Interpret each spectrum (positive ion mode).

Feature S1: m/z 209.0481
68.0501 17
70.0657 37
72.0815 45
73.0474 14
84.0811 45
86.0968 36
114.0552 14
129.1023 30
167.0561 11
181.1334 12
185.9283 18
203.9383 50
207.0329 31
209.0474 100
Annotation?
Likely siloxane background ion. A better scan would help confirm this. Estimated probability 0.93. It comes off at 1.2 min.

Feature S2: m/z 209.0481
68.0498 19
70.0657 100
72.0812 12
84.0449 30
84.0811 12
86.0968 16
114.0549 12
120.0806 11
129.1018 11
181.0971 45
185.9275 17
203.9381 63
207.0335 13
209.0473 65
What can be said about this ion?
Likely inorganic or metal-containing ion. A better scan would help confirm this. Estimated probability 0.78. It comes off at 1.3 min.

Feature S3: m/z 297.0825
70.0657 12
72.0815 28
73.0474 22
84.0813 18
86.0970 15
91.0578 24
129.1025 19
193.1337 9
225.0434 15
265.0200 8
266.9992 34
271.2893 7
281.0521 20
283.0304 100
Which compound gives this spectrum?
Probably not a sample metabolite as such: iron adduct ion, FeC10H25O4S+. Estimated probability 0.68. It comes off at 1.4 min.

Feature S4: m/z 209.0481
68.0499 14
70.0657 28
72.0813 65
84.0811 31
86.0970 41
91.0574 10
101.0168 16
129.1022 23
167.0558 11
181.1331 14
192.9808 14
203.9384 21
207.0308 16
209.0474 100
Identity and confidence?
Likely siloxane background ion. A better scan would help confirm this. Estimated probability 0.93. It comes off at 1.1 min.

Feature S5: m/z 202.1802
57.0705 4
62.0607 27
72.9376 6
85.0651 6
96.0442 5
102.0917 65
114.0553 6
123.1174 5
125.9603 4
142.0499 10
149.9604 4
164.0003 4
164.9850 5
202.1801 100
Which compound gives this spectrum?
[M+H]+ of C11H23NO2, probably 4-Hydroxy-1-(2-hydroxyethyl)-2,2,6,6-tetramethylpiperidine, CC1(C)CC(O)CC(C)(C)N1CCO. Likely class: Piperidines. Estimated probability 0.75. It comes off at 1.3 min.
Peak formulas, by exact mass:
- 57.0705 = C4H9+
- 62.0607 = C2H8NO+
- 85.0651 = C5H9O+
- 102.0917 = C5H12NO+
- 123.1174 = C9H15+ (loss of C2H9NO2)
- 202.1801 = C11H24NO2+ (precursor)
Candidates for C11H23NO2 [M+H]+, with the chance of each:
- 4-Hydroxy-1-(2-hydroxyethyl)-2,2,6,6-tetramethylpiperidine, CC1(C)CC(O)CC(C)(C)N1CCO, p=75%
- 1-(2-hydroxyethyl)-2,2,5,6-tetramethylpiperidin-4-ol, CC1C(O)CC(C)(C)N(CCO)C1C, p=4%
- 1-(2-hydroxyethyl)-2,2,5,5-tetramethylpiperidin-4-ol, CC1(C)CN(CCO)C(C)(C)CC1O, p=4%
- other, p=17%

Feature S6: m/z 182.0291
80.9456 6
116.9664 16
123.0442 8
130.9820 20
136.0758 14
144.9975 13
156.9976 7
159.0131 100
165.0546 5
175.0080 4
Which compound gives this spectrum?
Likely inorganic or metal-containing ion. A better scan would help confirm this. Estimated probability 0.78. It comes off at 1.1 min.

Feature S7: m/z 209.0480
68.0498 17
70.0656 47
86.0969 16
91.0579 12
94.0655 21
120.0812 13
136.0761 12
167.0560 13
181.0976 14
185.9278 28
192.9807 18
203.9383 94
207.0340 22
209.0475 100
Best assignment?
Likely inorganic or metal-containing ion. A better scan would help confirm this. Estimated probability 0.78. It comes off at 1.4 min.

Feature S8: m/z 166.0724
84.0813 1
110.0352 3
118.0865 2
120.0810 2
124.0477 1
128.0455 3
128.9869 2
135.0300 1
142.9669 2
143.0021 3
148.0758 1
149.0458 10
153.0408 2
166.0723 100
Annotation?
C6H8N5O+; most likely C6H7N5O as [M+H]+. No structure assigned. It comes off at 1.2 min.

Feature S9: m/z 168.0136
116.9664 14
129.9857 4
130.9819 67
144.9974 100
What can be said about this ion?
Likely inorganic or metal-containing ion. A better scan would help confirm this. Estimated probability 0.78. It comes off at 1.3 min.

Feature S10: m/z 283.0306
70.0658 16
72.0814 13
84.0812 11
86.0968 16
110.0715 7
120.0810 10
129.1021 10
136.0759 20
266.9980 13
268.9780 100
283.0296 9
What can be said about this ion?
Likely inorganic or metal-containing ion. A better scan would help confirm this. Estimated probability 0.78. It comes off at 1.0 min.

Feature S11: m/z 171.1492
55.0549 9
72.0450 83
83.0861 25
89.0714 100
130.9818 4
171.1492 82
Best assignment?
C9H19N2O+; most likely C9H18N2O as [M+H]+. No structure assigned. Estimated probability 0.90. It comes off at 1.1 min.
Peak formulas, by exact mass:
- 55.0549 = C4H7+
- 72.0450 = C3H6NO+ (loss of C6H13N)
- 83.0861 = C6H11+ (loss of C3H8N2O)
- 89.0714 = C3H9N2O+ (loss of C6H10)
- 171.1492 = C9H19N2O+ (precursor)
Candidates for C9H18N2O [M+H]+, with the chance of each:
- 3-Cyclohexyl-1,1-dimethylurea, CN(C)C(=O)NC1CCCCC1, p=28%
- other, p=72%

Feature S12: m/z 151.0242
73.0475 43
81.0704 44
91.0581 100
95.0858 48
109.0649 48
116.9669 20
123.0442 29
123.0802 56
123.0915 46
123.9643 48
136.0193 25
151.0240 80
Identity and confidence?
No formula scored well. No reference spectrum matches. It comes off at 1.4 min.

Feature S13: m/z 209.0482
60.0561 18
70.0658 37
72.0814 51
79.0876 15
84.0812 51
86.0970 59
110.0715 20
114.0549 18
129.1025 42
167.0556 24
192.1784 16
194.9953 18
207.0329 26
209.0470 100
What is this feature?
Likely siloxane background ion. A better scan would help confirm this. Estimated probability 0.93. It comes off at 1.0 min.

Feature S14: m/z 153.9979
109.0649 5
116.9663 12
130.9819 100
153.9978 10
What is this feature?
Likely inorganic or metal-containing ion. Estimated probability 0.80. It comes off at 1.5 min.

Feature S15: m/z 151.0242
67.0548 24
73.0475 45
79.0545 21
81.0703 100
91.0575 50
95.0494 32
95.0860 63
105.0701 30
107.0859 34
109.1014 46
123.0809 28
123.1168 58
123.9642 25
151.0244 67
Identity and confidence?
No formula scored well. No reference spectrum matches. It comes off at 1.5 min.

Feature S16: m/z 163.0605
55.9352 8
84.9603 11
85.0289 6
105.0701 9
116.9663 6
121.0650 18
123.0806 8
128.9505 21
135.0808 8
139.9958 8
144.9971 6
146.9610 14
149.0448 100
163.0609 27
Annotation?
Likely siloxane background ion. Estimated probability 0.95. It comes off at 1.1 min.

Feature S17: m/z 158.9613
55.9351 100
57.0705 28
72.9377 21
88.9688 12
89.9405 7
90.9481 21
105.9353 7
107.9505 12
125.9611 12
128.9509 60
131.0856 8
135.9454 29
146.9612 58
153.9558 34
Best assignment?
Likely inorganic or metal-containing ion. Estimated probability 0.80. It comes off at 1.4 min.

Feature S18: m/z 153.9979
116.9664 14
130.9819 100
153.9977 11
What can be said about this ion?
Likely inorganic or metal-containing ion. Estimated probability 0.80. It comes off at 1.3 min.

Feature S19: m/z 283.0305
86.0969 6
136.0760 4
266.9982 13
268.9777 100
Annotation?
Likely inorganic or metal-containing ion. Estimated probability 0.80. It comes off at 1.2 min.

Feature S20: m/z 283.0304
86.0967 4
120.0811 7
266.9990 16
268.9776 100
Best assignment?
Likely inorganic or metal-containing ion. Estimated probability 0.80. It comes off at 1.4 min.

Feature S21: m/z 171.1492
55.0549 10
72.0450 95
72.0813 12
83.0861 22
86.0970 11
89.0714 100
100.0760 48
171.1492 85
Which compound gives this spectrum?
Tentatively 3-Cyclohexyl-1,1-dimethylurea, CN(C)C(=O)NC1CCCCC1 or a related isomer (C9H18N2O, [M+H]+). Estimated probability 0.56. It comes off at 1.3 min.
Peak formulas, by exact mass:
- 55.0549 = C4H7+
- 72.0450 = C3H6NO+ (loss of C6H13N)
- 72.0813 = C4H10N+ (loss of C5H9NO)
- 83.0861 = C6H11+ (loss of C3H8N2O)
- 86.0970 = C5H12N+ (loss of C4H7NO)
- 89.0714 = C3H9N2O+ (loss of C6H10)
- 100.0760 = C5H10NO+ (loss of C4H9N)
- 171.1492 = C9H19N2O+ (precursor)
Candidates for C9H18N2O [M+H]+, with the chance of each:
- 3-Cyclohexyl-1,1-dimethylurea, CN(C)C(=O)NC1CCCCC1, p=22%
- other, p=78%

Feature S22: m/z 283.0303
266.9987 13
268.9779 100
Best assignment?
Likely inorganic or metal-containing ion. Estimated probability 0.80. It comes off at 1.1 min.

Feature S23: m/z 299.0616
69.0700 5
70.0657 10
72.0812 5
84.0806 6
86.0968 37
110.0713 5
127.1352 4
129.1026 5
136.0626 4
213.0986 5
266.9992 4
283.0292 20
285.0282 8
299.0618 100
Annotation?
Small ions: 110.0713 C5H8N3+, 86.0968 C5H12N+, 84.0806 C5H10N+, 72.0812 C4H10N+, 70.0657 C4H8N+, 69.0700 C5H9+. Commonly read as 86.0968 (leucine or isoleucine immonium), 84.0806 (lysine or pipecolate immonium), 70.0657 (proline immonium), though other structures fit. No formula scored well. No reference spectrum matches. It comes off at 1.5 min.

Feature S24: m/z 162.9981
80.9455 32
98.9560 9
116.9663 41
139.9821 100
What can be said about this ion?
Likely inorganic or metal-containing ion. Estimated probability 0.80. It comes off at 1.4 min.

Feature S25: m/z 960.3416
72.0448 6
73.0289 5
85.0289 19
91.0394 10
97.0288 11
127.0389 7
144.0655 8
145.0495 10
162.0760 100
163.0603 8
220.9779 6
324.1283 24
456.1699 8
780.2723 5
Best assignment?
Small ions: 163.0603 C6H11O5+, 144.0655 C6H10NO3+, 127.0389 C6H7O3+, 97.0288 C5H5O2+, 91.0394 C3H7O3+, 85.0289 C4H5O2+, 73.0289 C3H5O2+, 72.0448 C3H6NO+. No formula scored well. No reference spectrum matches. It comes off at 1.0 min.

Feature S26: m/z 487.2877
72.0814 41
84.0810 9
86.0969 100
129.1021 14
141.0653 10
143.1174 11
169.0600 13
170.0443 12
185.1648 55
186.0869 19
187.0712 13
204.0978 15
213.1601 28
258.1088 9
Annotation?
C21H39N6O7+; most likely C21H38N6O7 as [M+H]+. No structure assigned. Estimated probability 0.87. It comes off at 1.4 min.
Peak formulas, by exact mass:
- 72.0814 = C4H10N+
- 84.0810 = C5H10N+
- 86.0969 = C5H12N+
- 129.1021 = C6H13N2O+
- 141.0653 = C6H9N2O2+
- 143.1174 = C7H15N2O+
- 169.0600 = C5H7N5O2+•
- 170.0443 = C7H8NO4+
- 185.1648 = C10H21N2O+
- 186.0869 = C7H12N3O3+
- 187.0712 = C7H11N2O4+
- 204.0978 = C7H14N3O4+
- 213.1601 = C11H21N2O2+
- 258.1088 = C10H16N3O5+

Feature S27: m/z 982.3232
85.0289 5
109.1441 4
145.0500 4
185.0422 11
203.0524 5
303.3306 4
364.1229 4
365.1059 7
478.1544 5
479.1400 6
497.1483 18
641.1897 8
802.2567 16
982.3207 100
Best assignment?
Small ions: 145.0500 C6H9O4+, 85.0289 C4H5O2+. No formula scored well. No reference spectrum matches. It comes off at 0.9 min.

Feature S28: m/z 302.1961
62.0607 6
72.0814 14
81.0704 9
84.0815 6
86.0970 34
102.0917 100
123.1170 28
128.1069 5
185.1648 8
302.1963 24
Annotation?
C15H28NO5+; most likely C15H27NO5 as [M+H]+. No structure assigned. Estimated probability 0.70. It comes off at 1.4 min.
Peak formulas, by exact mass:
- 62.0607 = C2H8NO+
- 72.0814 = C4H10N+
- 81.0704 = C6H9+
- 84.0815 = C5H10N+
- 86.0970 = C5H12N+
- 102.0917 = C5H12NO+
- 123.1170 = C9H15+
- 128.1069 = C7H14NO+
- 302.1963 = C15H28NO5+ (precursor)
Candidates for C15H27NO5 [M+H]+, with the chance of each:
- CC1(C)CC(OC(=O)CCC(=O)O)CC(C)(C)N1CCO, p=18%
- CCON1C(C)(C)CC(OC(=O)CCC(=O)O)CC1(C)C, p=5%
- other, p=77%

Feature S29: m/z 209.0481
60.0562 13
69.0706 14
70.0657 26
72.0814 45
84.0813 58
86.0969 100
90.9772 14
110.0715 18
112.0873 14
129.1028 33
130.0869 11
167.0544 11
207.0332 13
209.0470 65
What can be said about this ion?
Likely siloxane background ion. A better scan would help confirm this. Estimated probability 0.93. It comes off at 0.9 min.

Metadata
Source: Tolypothrix tenuis SAG 94.79
Mass spectrometer: Q Exactive HF
Study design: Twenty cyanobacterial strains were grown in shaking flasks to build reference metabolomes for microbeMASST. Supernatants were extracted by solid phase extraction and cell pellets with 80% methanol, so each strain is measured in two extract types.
Extract: solid phase extraction
Setting: shaking flask culture
Material: culture supernatant
Study: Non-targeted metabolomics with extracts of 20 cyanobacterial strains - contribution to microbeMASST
